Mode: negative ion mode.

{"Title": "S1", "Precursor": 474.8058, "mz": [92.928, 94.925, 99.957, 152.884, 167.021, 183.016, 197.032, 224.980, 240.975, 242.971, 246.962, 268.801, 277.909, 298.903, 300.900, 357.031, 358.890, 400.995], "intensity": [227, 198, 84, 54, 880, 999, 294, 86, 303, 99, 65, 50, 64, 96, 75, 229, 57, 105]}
Likely inorganic or metal-containing ion.
